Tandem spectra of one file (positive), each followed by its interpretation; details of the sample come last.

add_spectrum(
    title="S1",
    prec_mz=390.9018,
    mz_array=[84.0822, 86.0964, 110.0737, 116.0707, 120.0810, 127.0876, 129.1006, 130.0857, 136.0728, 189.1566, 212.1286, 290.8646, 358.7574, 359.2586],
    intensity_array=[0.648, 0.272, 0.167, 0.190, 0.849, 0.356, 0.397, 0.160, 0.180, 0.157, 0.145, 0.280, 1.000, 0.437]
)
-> Low-mass fragments fit 116.0707 C5H10NO2+, 86.0964 C5H12N+. Observed at 3.0 min.

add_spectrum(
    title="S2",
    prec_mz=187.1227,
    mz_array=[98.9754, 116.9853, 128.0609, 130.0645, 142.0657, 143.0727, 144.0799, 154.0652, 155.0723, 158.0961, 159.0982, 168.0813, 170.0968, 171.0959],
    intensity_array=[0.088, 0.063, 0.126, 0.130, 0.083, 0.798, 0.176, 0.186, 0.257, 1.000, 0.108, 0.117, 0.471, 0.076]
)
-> [M+H]+ of C12H14N2; best candidate, uncertain: Tetrahydroharman, CC1NCCc2c1[nH]c1ccccc21. Confidence 0.63. Observed at 3.0 min.
Fragment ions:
  170.0968 C12H12N+ loss of NH3
  158.0961 C11H12N+ loss of CH3N
  155.0723 C11H9N+•
  144.0799 C10H10N+ loss of C2H5N
  143.0727 C10H9N+•
  142.0657 C10H8N+ loss of C2H7N
  130.0645 C9H8N+ loss of C3H7N
Candidates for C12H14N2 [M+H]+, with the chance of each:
  63% Tetrahydroharman, CC1NCCc2c1[nH]c1ccccc21
  6% 1-methyl-2,3,4,5-tetrahydro-1H-pyrido[4,3-b]indole, CC1NCCc2[nH]c3ccccc3c21
  31% other

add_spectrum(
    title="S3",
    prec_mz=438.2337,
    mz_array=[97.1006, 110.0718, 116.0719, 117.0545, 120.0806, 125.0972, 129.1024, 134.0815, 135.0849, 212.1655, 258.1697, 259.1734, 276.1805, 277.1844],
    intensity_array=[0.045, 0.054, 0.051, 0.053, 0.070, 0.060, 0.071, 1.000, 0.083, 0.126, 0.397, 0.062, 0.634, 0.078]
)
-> Ion formula probably C19H36NO10+. Confidence 0.82. Observed at 3.1 min.
Fragment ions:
  276.1805 C13H26NO5+ loss of C6H10O5
  258.1697 C13H24NO4+ loss of C6H12O6
  134.0815 C5H12NO3+
  117.0545 C5H9O3+
  97.1006 C7H13+

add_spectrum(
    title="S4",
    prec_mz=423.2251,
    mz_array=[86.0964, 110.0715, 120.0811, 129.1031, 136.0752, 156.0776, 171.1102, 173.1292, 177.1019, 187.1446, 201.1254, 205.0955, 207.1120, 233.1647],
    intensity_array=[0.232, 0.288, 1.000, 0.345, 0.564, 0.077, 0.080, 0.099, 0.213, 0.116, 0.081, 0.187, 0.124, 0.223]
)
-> Ion formula probably C20H31N4O6+. Confidence 0.56. Observed at 3.1 min.
Fragment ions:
  233.1647 C14H21N2O+ loss of C6H10N2O5
  207.1120 C11H15N2O2+
  187.1446 C9H19N2O2+
  177.1019 C10H13N2O+
  136.0752 C8H10NO+
  110.0715 C5H8N3+
  86.0964 C5H12N+

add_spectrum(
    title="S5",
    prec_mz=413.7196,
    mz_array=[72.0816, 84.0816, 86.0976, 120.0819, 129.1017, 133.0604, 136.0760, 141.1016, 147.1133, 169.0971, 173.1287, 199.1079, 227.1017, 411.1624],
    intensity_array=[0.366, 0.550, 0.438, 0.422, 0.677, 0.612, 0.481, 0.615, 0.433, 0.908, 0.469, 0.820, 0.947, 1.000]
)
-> Low-mass fragments fit 169.0971 C8H13N2O2+, 136.0760 C8H10NO+. Observed at 3.1 min.

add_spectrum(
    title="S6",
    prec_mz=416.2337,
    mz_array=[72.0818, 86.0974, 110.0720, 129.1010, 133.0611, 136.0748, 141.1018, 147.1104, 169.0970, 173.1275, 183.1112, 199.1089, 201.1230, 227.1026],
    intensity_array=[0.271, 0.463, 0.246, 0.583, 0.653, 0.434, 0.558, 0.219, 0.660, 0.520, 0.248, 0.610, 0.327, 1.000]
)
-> Low-mass fragments fit 169.0970 C8H13N2O2+. Observed at 3.1 min.

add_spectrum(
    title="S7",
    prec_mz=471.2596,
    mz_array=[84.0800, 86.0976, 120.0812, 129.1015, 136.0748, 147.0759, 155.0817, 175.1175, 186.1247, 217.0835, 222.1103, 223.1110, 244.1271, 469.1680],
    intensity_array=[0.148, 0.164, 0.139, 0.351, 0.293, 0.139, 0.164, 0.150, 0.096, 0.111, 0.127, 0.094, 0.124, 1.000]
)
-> Low-mass fragments fit 147.0759 C5H11N2O3+, 84.0800 C5H10N+. Observed at 3.1 min.

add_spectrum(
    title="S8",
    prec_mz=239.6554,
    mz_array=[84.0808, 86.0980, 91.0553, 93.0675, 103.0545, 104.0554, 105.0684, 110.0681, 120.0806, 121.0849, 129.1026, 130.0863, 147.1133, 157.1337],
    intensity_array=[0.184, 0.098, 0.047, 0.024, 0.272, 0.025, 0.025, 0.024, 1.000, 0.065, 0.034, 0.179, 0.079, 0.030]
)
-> Unassigned. Observed at 3.1 min.

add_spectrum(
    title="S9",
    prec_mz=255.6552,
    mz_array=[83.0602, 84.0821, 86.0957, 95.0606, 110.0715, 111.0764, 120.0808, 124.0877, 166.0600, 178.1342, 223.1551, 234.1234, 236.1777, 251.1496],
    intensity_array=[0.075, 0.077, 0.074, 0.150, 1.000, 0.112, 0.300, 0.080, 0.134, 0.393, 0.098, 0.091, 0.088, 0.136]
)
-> Not annotated. Observed at 3.1 min.

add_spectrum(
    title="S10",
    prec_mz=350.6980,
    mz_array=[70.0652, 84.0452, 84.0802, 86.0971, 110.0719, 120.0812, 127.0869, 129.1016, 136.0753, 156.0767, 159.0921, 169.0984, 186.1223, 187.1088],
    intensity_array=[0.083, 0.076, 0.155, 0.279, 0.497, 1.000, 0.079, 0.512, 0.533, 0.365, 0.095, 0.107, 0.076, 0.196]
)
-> Low-mass fragments fit 127.0869 C6H11N2O+, 86.0971 C5H12N+, 84.0802 C5H10N+, 70.0652 C4H8N+. Observed at 3.1 min.

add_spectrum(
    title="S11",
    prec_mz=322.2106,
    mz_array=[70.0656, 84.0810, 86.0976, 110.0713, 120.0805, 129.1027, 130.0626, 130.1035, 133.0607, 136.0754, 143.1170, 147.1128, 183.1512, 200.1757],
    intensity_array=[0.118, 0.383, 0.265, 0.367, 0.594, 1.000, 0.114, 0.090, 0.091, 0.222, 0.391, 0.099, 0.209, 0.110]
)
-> Low-mass fragments fit 147.1128 C6H15N2O2+, 84.0810 C5H10N+, 70.0656 C4H8N+. Observed at 3.1 min.

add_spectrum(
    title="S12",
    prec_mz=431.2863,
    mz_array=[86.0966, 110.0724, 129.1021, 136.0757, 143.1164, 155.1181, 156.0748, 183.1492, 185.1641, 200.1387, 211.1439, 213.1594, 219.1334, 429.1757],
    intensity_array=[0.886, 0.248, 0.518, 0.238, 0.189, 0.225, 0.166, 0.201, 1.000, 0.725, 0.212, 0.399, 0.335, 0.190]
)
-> Low-mass fragments fit 155.1181 C8H15N2O+, 136.0757 C8H10NO+, 86.0966 C5H12N+. Observed at 3.2 min.

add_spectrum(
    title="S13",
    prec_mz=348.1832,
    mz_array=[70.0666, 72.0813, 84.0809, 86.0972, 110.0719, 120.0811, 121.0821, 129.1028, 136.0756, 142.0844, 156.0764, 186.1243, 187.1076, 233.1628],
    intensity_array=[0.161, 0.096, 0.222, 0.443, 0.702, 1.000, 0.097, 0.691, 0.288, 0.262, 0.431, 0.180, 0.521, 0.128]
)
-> Low-mass fragments fit 136.0756 C8H10NO+, 86.0972 C5H12N+, 84.0809 C5H10N+, 72.0813 C4H10N+. Observed at 3.2 min.

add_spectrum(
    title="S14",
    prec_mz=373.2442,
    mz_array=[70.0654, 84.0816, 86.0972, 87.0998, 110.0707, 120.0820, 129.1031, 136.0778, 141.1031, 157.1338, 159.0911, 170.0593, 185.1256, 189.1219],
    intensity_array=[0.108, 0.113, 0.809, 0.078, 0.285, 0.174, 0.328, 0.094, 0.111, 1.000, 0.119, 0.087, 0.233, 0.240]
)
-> Ion formula probably C17H33N4O5+. Confidence 0.76. Observed at 3.2 min.
Fragment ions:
  170.0593 C11H8NO+
  159.0911 C10H11N2+
  157.1338 C8H17N2O+
  110.0707 C5H8N3+
  86.0972 C5H12N+
  84.0816 C5H10N+
  70.0654 C4H8N+
Candidates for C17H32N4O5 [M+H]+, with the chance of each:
  10% CCC(C)C(NC(=O)C(C)N)C(=O)NC(C)C(=O)NC(C(=O)O)C(C)C
  90% other

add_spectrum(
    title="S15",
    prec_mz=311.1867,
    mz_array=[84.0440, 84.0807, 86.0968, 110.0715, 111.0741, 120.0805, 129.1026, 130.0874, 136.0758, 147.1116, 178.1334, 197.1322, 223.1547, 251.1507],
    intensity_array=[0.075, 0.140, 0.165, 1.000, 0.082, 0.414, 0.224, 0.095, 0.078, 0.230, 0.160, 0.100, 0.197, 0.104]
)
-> Low-mass fragments fit 136.0758 C8H10NO+, 86.0968 C5H12N+, 84.0807 C5H10N+, 84.0440 C4H6NO+. Candidate ion formulas, none certain: C18H23N4O+ (72% of fragment height). Observed at 3.2 min.

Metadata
Source given for the study: food metagenome
Acquired on: maXis
Food description: tomato
Extract: ethanol
Method: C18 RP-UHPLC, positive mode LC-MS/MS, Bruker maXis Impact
Material: Tomatoes_canned_low_sodium
Project: GFOP - Food - Plate22 grain complex
MassIVE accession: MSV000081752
